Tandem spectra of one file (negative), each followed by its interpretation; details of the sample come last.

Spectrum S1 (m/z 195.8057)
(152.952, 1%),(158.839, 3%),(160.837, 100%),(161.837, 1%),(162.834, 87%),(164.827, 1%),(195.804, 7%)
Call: Reads as inorganic or metal-containing ion. tR 6.8 min. Collision energy 13.2.

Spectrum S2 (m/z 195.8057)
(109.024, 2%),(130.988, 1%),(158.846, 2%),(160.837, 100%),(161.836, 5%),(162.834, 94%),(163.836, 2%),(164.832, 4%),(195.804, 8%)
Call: Reads as inorganic or metal-containing ion. tR 6.4 min. Collision energy 13.2.

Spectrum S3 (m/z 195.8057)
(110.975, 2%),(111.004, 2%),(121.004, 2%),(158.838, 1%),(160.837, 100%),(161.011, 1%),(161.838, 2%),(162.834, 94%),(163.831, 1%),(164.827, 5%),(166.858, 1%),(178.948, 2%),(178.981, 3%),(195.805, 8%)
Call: Reads as inorganic or metal-containing ion. tR 7.7 min. Collision energy 13.2.

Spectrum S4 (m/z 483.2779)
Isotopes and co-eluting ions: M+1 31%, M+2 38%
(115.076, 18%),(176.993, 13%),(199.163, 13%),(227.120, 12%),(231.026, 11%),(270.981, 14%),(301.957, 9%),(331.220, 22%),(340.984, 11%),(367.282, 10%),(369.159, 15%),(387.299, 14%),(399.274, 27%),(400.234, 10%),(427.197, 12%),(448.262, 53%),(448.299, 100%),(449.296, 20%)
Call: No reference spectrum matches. No confident formula. tR 7.6 min. Collision energy 36.2.

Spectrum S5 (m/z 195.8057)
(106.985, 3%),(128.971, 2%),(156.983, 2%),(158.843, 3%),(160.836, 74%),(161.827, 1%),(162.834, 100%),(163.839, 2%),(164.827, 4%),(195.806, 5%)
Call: Reads as inorganic or metal-containing ion. tR 7.5 min. Collision energy 13.2.

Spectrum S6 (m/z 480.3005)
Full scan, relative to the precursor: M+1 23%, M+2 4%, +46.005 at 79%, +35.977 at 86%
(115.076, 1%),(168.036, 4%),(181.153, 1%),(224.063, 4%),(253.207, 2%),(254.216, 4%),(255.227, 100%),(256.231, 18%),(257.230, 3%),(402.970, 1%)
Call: Tentative composition C23H45NO7P-. The selected precursor is its M+2 isotope peak. tR 8.4 min. Collision energy 36.

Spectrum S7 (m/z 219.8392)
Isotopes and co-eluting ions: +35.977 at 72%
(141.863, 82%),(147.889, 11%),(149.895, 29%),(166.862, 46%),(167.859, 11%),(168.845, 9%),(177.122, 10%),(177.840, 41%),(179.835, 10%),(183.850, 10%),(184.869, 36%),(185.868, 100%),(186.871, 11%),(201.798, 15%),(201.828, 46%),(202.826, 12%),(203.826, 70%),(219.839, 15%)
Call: Reads as inorganic or metal-containing ion. tR 5.5 min. Collision energy 15.

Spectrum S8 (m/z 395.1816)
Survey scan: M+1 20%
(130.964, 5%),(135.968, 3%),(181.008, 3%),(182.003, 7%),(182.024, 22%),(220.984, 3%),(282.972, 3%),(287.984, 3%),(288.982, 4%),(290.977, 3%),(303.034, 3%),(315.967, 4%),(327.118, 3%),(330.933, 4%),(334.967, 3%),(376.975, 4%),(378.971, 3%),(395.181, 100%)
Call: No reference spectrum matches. No confident formula. Neutral losses: C5H8 to 327.118. tR 7.5 min. Collision energy 29.

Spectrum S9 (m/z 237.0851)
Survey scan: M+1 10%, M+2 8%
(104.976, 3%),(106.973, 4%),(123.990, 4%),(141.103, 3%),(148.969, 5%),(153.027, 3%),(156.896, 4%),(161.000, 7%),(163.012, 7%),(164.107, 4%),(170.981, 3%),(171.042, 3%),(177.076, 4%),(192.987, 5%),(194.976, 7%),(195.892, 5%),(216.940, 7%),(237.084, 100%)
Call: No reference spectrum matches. No confident formula. tR 6.6 min. Collision energy 16.5.

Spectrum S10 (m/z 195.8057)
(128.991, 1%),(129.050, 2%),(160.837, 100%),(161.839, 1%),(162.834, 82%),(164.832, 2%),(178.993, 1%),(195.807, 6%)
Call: Reads as inorganic or metal-containing ion. tR 7.0 min. Collision energy 13.2.

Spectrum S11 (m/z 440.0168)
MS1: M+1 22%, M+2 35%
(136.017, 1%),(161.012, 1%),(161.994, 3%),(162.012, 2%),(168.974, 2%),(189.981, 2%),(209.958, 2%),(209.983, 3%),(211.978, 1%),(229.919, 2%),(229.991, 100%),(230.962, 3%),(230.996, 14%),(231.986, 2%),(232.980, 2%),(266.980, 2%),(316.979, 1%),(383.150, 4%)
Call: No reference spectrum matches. No confident formula. tR 5.3 min. Collision energy 33.

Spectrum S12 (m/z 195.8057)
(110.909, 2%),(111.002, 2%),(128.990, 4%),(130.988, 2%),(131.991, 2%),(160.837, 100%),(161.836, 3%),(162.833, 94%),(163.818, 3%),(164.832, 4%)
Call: Reads as inorganic or metal-containing ion. tR 8.4 min. Collision energy 13.2.

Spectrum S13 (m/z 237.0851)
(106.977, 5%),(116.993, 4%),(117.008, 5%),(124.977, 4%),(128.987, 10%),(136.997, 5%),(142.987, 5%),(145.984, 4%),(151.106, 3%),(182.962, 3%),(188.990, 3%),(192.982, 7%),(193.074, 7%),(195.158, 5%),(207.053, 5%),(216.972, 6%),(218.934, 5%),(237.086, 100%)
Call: Tentative composition C11H13N2O4-. This scan alone may not settle the call. tR 7.1 min. Collision energy 16.5.

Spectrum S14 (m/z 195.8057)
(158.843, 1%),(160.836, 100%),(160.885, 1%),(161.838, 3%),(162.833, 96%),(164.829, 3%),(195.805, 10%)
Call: Reads as inorganic or metal-containing ion. tR 6.0 min. Collision energy 13.2.

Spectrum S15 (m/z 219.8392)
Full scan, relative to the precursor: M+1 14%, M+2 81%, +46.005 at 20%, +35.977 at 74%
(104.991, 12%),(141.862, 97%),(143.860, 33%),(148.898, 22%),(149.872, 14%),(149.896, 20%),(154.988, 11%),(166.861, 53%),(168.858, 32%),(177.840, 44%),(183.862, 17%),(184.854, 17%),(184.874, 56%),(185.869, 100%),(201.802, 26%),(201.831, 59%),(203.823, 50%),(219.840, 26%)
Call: Reads as inorganic or metal-containing ion. tR 5.7 min. Collision energy 15.

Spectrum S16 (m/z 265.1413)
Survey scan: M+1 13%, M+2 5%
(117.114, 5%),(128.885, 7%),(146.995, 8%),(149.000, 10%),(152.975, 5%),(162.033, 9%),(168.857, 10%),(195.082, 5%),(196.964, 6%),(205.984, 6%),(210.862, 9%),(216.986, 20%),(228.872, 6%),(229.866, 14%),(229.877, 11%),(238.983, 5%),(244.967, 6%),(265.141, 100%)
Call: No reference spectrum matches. No confident formula. tR 8.0 min. Collision energy 19.

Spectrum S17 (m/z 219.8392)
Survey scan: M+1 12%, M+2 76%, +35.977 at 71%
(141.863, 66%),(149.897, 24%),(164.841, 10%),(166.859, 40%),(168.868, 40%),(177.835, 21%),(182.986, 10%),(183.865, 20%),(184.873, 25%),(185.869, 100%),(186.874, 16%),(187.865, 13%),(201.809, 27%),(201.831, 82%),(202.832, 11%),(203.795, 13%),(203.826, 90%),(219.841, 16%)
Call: Reads as inorganic or metal-containing ion. This scan alone may not settle the call. tR 5.3 min. Collision energy 15.

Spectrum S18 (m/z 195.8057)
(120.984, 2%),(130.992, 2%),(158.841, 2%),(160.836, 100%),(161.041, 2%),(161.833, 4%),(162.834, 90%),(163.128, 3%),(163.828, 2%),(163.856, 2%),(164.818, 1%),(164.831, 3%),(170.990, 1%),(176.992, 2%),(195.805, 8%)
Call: Reads as inorganic or metal-containing ion. tR 7.9 min. Collision energy 13.2.

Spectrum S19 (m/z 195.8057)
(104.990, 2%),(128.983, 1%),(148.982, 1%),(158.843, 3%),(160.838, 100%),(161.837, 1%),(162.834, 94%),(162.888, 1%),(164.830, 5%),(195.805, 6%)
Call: Reads as inorganic or metal-containing ion. tR 8.2 min. Collision energy 13.2.

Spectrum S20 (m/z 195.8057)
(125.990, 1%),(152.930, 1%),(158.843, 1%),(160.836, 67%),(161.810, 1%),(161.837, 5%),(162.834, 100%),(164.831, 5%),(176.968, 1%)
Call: Reads as inorganic or metal-containing ion. tR 6.2 min. Collision energy 13.2.

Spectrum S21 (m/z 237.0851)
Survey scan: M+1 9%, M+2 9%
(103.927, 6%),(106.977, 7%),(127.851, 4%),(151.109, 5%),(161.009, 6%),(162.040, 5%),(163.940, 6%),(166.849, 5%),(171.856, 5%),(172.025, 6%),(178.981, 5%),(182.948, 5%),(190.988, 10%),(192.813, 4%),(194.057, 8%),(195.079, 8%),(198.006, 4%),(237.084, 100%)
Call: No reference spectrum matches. No confident formula. tR 6.1 min. Collision energy 16.5.

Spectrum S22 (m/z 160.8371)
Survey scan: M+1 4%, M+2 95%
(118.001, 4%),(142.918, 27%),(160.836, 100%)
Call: Reads as inorganic or metal-containing ion. This scan alone may not settle the call. tR 6.0 min. Collision energy 10.4.

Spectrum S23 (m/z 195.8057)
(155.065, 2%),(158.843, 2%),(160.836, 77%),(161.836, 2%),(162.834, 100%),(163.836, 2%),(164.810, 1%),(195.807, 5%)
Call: Reads as inorganic or metal-containing ion. tR 7.1 min. Collision energy 13.2.

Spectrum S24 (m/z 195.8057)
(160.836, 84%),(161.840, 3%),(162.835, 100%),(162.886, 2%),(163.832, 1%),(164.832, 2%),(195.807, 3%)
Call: Reads as inorganic or metal-containing ion. tR 5.9 min. Collision energy 13.2.

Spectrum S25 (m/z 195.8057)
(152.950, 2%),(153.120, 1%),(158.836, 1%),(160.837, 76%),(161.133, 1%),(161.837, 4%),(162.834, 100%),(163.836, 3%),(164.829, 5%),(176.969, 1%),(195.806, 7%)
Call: Reads as inorganic or metal-containing ion. tR 5.4 min. Collision energy 13.2.

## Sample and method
Organism: Homo sapiens
Instrument: Agilent 6550 QTOF
Sample metadata: method: RPLC negative mode; material: follicular fluid; fertility status: Control; sample source: Follicular fluid
Data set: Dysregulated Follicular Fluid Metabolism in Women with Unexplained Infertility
